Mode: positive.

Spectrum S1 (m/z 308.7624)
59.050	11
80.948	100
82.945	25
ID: Likely inorganic or metal-containing ion. Observed at 240 s.

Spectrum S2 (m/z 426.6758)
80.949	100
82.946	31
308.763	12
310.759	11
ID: Likely inorganic or metal-containing ion. Observed at 243 s.

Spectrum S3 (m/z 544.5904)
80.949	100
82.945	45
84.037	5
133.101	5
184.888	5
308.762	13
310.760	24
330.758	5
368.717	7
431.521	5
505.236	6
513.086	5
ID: Likely inorganic or metal-containing ion. Observed at 243 s.

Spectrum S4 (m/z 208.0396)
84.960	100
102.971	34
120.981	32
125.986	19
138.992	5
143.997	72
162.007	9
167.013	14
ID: Reads as calcium adduct ion (CaC7H10N3O2+). Observed at 246 s.

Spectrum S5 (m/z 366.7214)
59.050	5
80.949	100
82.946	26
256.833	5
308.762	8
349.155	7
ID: Likely inorganic or metal-containing ion. Observed at 249 s.

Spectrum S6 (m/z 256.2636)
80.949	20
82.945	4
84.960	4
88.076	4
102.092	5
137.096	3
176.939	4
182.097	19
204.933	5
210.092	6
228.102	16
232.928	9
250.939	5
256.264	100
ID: Best ion formula, uncertain: C16H34NO+. This scan alone may not settle the call. Observed at 253 s.

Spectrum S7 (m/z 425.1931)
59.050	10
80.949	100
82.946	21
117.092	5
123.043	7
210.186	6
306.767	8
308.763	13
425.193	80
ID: The ion is C23H30NaO6+. Another ion of the same compound would help confirm this. Much of the strong signal is not assigned to this ion. Observed at 255 s.

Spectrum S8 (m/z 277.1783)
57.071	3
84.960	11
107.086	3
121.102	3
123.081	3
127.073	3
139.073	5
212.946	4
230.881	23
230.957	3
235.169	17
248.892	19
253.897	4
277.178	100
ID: Neutral losses: C2H2O to 235.169. Low-mass fragments fit 123.081 C8H11O+, 121.102 C9H13+, 107.086 C8H11+. Observed at 258 s.

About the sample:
Instrument: Q Exactive
Preparation in this study: Fecal extracts and synthetic bile acid standards analysed by LC-MS/MS on a Q Exactive; some samples spiked with standards at 0.3 uM.
Sample: run type: standard; material: phenylalanine-conjugated bile acid standard
Project: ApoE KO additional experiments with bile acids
